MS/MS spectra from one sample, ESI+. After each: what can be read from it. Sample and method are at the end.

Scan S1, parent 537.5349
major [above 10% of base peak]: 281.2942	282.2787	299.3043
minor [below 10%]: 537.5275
Likely N-[2-(hexadecanoylamino)ethyl]hexadecanamide, CCCCCCCCCCCCCCCC(=O)NCCNC(=O)CCCCCCCCCCCCCCC or a close isomer (C34H68N2O2, [M+H]+). Class: Fatty Acyls. Retention time: 14.9 min.
Candidates for C34H68N2O2 [M+H]+, with the chance of each: N-[2-(hexadecanoylamino)ethyl]hexadecanamide, CCCCCCCCCCCCCCCC(=O)NCCNC(=O)CCCCCCCCCCCCCCC 73%; 2-hexyl-N-[2-(2-hexyldecanoylamino)ethyl]decanamide, CCCCCCCCC(CCCCCC)C(=O)NCCNC(=O)C(CCCCCC)CCCCCCCC 4%; not listed 23%
Peak assignments: 299.3043 C18H39N2O+; 282.2787 C18H36NO+; 281.2942 C18H37N2+

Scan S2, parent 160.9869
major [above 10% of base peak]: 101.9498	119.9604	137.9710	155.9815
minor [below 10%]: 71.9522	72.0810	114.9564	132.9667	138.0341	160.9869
Reads as inorganic or metal-containing ion. Retention time: 15.7 min.

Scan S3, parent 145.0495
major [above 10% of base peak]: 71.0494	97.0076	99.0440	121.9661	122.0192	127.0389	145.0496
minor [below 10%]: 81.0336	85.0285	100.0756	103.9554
The ion is C6H9O4+. Some main peaks are unassigned, so the spectrum may be mixed. Retention time: 15.6 min.

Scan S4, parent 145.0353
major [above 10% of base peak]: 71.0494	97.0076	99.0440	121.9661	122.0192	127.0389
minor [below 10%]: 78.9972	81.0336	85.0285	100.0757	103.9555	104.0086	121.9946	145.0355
Fragments with one fitting formula: 99.0440 C5H7O2+, 85.0285 C4H5O2+, 71.0494 C4H7O+. Retention time: 15.6 min.

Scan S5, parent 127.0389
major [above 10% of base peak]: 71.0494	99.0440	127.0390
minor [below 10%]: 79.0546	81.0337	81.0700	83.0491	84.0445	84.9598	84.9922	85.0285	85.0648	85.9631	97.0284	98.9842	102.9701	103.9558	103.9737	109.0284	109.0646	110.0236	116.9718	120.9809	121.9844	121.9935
The ion is C6H7O3+. A better scan would help confirm this. Retention time: 15.6 min.
Peak assignments: 127.0390 C6H7O3+ precursor; 109.0284 C6H5O2+ (loss of H2O); 99.0440 C5H7O2+ (loss of CO); 97.0284 C5H5O2+ (loss of CH2O); 85.0285 C4H5O2+ (loss of C2H2O); 84.9922 C3HO3+ (loss of C3H6); 83.0491 C5H7O+ (loss of CO2); 81.0337 C5H5O+ (loss of CH2O2); 71.0494 C4H7O+ (loss of C2O2)

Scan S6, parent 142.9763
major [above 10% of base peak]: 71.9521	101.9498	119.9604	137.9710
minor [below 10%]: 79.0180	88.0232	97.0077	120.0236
Reads as inorganic or metal-containing ion. Retention time: 15.5 min.

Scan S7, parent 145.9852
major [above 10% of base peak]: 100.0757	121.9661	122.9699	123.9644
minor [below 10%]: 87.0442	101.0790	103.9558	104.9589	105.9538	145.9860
Reads as inorganic or metal-containing ion. Retention time: 15.4 min.

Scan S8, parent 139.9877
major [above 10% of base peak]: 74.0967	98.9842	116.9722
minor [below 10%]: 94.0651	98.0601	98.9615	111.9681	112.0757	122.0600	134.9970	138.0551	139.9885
Reads as inorganic or metal-containing ion. Retention time: 15.6 min.

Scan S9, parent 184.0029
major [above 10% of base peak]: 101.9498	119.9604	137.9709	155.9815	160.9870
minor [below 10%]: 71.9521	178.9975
Reads as inorganic or metal-containing ion. Retention time: 15.5 min.

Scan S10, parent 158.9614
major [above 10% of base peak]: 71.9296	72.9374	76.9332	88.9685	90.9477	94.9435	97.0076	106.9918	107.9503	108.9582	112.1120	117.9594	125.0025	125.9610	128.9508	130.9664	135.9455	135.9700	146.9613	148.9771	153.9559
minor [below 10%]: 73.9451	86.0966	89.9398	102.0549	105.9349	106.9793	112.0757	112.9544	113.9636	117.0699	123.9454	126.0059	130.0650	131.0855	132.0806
Reads as inorganic or metal-containing ion. Retention time: 15.6 min.

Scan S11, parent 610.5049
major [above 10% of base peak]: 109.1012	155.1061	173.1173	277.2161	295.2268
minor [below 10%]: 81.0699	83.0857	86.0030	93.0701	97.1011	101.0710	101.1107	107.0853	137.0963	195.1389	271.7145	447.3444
C36H68NO6+; most likely C36H64O6 as [M+NH4]+. No structure assigned. A better scan would help confirm this. Retention time: 15.4 min.
Peak assignments: 295.2268 C18H31O3+; 277.2161 C18H29O2+; 195.1389 C12H19O2+; 173.1173 C9H17O3+; 155.1061 C9H15O2+; 109.1012 C8H13+; 81.0699 C6H9+

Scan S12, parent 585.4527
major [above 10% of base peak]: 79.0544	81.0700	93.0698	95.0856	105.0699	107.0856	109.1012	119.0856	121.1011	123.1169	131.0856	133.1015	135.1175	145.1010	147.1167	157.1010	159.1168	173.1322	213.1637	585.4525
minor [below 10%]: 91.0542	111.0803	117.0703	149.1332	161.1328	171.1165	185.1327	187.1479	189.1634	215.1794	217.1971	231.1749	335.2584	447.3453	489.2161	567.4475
Tentative composition C37H61O5+. Retention time: 15.2 min.
Peak assignments: 585.4525 C37H61O5+ precursor; 447.3453 C28H47O4+; 335.2584 C21H35O3+; 231.1749 C16H23O+; 215.1794 C16H23+; 213.1637 C16H21+; 189.1634 C14H21+; 187.1479 C14H19+; 185.1327 C14H17+; 173.1322 C13H17+; 171.1165 C13H15+; 161.1328 C12H17+; 159.1168 C12H15+; 157.1010 C12H13+; 149.1332 C11H17+; 147.1167 C11H15+; 145.1010 C11H13+; 135.1175 C10H15+; 133.1015 C10H13+; 131.0856 C10H11+; 123.1169 C9H15+; 121.1011 C9H13+; 119.0856 C9H11+; 117.0703 C9H9+; 111.0803 C7H11O+; 109.1012 C8H13+; 107.0856 C8H11+; 105.0699 C8H9+; 95.0856 C7H11+; 93.0698 C7H9+; 91.0542 C7H7+; 81.0700 C6H9+; 79.0544 C6H7+

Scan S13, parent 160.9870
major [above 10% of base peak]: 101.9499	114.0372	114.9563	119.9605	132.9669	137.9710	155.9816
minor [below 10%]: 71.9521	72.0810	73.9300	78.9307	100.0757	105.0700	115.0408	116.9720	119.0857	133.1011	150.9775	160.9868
Reads as inorganic or metal-containing ion. Retention time: 15.5 min.

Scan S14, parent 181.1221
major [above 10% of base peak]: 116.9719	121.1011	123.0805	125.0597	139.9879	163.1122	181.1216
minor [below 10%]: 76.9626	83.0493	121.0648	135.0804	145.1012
C11H17O2+; most likely C11H16O2 as [M+H]+. No structure assigned. Retention time: 14.9 min.
Candidates for C11H16O2 [M+H]+, with the chance of each: CC(=O)C1=C(C)CC(=O)CC1(C)C (in silico) 10%; Dihydroactinidiolide, CC1(C)CCCC2(C)OC(=O)C=C12 8%; 2,6,6-trimethyl-2,3,5,7-tetrahydro-1-benzofuran-4-one, CC1CC2=C(CC(C)(C)CC2=O)O1 3%; not listed 79%
Peak assignments: 181.1216 C11H17O2+ precursor; 163.1122 C11H15O+ (loss of H2O); 145.1012 C11H13+ (loss of 2 H2O); 135.0804 C9H11O+ (loss of C2H6O); 125.0597 C7H9O2+ (loss of C4H8); 123.0805 C8H11O+ (loss of C3H6O); 121.1011 C9H13+ (loss of C2H4O2); 121.0648 C8H9O+ (loss of C3H8O); 83.0493 C5H7O+ (loss of C6H10O)

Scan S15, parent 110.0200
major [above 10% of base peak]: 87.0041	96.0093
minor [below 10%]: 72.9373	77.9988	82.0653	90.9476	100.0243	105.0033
Probably not a sample metabolite as such: magnesium adduct ion, MgC2H4N3O+. Retention time: 15.7 min.

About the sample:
Organism or sample type: Solanum lycopersicum
MS platform: Q Exactive
Study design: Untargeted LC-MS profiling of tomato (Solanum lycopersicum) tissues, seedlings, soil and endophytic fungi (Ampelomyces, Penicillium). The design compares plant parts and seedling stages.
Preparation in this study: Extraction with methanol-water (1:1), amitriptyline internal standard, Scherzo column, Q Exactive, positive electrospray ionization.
This injection: time: 1 days post planting; material: Seedling; method: Scherzo column, positive ESI, Q Exactive; extract: methanol-water (1:1)
Data set: Tomato Endophyte Positive Mode
MassIVE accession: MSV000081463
